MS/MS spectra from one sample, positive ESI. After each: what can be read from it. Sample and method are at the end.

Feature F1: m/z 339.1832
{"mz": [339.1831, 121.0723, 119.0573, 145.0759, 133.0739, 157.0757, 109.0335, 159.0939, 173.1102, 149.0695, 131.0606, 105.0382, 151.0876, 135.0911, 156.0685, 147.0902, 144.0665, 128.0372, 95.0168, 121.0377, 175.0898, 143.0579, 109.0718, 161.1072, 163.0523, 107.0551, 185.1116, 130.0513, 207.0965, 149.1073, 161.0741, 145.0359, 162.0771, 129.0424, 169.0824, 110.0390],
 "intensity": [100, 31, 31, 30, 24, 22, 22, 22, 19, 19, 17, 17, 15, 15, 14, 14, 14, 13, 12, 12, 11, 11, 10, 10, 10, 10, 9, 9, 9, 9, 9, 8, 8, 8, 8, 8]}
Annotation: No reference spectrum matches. No formula scored well. By mass alone: 161.1072 C10H13N2+, 149.1073 C9H13N2+. tR 268 s.

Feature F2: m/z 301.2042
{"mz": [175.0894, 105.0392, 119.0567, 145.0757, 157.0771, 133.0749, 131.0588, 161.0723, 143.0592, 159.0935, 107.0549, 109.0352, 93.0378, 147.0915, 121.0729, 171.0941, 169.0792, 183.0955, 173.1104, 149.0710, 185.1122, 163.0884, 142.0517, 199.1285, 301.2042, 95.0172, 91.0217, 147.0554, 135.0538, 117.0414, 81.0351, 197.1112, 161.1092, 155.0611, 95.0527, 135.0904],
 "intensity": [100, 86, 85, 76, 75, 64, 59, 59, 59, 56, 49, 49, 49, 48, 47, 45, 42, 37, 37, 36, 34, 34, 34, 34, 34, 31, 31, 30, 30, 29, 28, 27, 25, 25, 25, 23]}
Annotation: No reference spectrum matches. No formula scored well. tR 292 s.

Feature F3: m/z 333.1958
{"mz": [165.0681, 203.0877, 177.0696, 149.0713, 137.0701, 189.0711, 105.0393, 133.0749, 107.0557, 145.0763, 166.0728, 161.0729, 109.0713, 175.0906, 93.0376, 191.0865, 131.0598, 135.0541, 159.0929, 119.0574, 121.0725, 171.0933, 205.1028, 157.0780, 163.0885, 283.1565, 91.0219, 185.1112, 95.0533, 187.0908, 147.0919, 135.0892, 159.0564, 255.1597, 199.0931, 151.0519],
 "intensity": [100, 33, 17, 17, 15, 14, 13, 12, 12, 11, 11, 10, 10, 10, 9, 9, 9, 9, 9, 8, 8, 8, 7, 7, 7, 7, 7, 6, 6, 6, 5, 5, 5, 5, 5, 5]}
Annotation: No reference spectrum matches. No formula scored well. tR 283 s.

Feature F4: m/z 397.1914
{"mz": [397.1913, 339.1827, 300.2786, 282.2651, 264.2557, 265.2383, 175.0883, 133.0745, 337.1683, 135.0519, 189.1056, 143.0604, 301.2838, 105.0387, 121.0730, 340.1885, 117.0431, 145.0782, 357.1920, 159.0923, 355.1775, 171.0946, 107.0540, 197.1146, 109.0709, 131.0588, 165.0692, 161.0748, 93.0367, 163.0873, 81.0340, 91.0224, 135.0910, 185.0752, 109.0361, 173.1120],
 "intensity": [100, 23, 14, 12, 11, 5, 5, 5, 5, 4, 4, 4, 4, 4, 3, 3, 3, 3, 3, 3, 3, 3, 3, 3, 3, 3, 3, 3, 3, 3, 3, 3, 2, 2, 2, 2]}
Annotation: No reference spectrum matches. No formula scored well. By mass alone: 143.0604 C9H7N2+, 81.0340 C5H5O+. tR 268 s.

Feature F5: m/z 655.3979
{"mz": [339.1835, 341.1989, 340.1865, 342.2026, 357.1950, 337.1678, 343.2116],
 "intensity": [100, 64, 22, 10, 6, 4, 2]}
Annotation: Best ion formula, uncertain: C40H56NaO6+. tR 280 s.

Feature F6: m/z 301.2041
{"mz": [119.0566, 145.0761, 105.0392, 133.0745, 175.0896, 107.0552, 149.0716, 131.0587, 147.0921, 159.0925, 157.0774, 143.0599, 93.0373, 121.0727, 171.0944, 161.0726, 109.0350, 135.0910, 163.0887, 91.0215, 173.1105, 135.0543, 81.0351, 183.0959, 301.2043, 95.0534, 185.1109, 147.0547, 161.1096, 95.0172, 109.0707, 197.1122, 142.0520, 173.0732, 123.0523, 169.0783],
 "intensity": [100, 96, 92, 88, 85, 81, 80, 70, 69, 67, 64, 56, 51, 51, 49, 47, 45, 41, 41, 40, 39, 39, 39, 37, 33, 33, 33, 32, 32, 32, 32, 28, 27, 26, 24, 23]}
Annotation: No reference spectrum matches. No formula scored well. tR 286 s.

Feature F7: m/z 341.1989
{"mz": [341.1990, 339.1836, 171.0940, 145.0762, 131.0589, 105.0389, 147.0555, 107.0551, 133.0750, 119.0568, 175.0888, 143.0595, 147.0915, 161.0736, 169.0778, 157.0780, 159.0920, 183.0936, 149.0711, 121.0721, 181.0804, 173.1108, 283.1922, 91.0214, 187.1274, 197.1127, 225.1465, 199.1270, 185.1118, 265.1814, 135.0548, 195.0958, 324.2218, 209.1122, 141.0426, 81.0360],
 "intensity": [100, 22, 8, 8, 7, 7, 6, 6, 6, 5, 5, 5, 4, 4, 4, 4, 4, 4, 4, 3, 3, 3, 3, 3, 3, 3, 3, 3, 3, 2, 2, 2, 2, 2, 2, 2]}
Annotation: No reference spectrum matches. No formula scored well. By mass alone: 135.0548 C7H7N2O+. tR 283 s.

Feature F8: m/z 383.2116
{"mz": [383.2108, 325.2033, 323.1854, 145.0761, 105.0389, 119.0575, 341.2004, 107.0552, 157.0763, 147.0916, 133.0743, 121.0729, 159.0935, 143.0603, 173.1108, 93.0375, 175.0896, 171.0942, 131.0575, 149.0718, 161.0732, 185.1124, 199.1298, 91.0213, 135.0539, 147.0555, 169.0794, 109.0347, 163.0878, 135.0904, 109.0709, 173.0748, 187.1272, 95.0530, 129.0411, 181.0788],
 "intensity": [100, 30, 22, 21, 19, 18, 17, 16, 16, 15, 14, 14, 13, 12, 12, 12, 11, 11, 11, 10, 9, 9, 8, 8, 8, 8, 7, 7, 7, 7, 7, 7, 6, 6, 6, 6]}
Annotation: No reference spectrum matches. No formula scored well. Precursor loses C2H2O to 341.2004. By mass alone: 143.0603 C9H7N2+. tR 288 s.

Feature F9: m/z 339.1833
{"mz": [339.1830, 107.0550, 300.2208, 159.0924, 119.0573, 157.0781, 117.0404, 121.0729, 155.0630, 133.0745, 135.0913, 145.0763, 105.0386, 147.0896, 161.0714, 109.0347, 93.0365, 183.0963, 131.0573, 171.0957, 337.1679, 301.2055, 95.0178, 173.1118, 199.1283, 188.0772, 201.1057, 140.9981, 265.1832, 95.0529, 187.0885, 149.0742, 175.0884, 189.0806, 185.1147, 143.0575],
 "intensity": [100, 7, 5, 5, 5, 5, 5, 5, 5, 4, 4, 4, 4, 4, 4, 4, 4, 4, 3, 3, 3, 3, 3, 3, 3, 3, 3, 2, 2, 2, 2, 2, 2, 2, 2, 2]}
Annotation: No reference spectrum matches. No formula scored well. Precursor loses C2H2O3 to 265.1832. By mass alone: 135.0913 C8H11N2+. tR 281 s.

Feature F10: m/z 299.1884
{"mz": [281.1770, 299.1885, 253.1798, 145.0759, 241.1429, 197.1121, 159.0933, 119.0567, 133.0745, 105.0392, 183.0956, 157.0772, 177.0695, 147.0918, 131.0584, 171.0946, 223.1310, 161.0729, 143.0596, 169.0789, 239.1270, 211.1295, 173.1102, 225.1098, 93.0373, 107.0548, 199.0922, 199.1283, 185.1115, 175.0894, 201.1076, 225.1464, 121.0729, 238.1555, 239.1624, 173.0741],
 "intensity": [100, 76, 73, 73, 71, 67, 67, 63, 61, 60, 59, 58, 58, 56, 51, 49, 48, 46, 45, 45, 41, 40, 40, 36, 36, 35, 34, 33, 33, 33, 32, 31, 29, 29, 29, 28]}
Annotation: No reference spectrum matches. No formula scored well. Precursor loses H2O to 281.1770. tR 271 s.

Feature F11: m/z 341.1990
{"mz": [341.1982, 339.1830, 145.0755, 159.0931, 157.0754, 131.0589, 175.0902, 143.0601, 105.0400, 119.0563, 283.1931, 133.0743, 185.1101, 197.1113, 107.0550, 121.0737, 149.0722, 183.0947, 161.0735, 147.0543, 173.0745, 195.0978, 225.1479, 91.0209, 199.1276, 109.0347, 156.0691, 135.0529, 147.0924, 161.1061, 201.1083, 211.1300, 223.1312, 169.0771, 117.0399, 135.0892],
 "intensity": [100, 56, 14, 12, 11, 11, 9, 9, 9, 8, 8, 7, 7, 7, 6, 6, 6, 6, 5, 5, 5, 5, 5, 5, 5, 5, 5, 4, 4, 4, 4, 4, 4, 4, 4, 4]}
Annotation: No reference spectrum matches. No formula scored well. By mass alone: 143.0601 C9H7N2+. tR 284 s.

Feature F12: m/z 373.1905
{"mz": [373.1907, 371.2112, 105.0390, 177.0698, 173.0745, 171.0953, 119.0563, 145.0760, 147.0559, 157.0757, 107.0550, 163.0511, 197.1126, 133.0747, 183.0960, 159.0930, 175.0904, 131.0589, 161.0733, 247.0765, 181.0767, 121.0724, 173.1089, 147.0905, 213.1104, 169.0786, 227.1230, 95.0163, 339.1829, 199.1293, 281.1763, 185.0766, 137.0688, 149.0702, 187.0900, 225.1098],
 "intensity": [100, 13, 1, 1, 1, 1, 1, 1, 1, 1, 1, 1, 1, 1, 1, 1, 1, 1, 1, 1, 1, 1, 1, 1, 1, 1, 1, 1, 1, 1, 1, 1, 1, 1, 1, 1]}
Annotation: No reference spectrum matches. No formula scored well. tR 281 s.

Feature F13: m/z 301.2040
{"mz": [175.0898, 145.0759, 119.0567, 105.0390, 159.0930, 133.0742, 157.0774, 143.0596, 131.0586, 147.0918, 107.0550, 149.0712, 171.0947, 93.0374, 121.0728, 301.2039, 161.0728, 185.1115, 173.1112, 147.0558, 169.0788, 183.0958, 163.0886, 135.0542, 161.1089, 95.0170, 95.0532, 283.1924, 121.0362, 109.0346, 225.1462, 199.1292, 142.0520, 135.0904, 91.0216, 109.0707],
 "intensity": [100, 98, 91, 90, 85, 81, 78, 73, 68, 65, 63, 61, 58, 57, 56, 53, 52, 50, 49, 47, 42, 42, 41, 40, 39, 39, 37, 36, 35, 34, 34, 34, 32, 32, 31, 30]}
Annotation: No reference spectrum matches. No formula scored well. Precursor loses H2O to 283.1924. tR 283 s.

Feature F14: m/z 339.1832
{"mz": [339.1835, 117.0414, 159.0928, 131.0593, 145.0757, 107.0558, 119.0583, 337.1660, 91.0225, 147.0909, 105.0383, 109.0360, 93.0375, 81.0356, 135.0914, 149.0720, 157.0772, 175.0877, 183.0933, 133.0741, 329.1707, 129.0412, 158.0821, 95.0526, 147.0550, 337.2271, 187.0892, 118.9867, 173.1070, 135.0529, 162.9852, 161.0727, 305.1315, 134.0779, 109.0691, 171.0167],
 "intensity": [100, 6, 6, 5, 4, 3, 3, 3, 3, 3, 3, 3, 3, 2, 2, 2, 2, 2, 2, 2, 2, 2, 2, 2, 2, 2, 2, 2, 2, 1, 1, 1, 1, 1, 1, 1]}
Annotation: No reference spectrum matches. No formula scored well. By mass alone: 173.1070 C11H13N2+, 135.0914 C8H11N2+. tR 280 s.

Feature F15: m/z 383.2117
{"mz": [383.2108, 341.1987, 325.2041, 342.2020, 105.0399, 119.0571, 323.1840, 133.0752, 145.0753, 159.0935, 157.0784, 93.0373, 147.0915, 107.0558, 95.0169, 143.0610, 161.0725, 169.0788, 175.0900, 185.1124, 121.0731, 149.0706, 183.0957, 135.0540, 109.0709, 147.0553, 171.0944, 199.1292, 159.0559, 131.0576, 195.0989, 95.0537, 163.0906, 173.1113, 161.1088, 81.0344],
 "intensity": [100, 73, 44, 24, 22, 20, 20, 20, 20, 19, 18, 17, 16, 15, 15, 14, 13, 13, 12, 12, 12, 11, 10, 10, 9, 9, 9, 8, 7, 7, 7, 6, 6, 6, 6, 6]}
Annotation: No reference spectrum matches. No formula scored well. By mass alone: 149.0706 C8H9N2O+. tR 289 s.

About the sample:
Sample origin: Lobophytum sp.
Instrument: maXis
Material: soft coral extract
Project: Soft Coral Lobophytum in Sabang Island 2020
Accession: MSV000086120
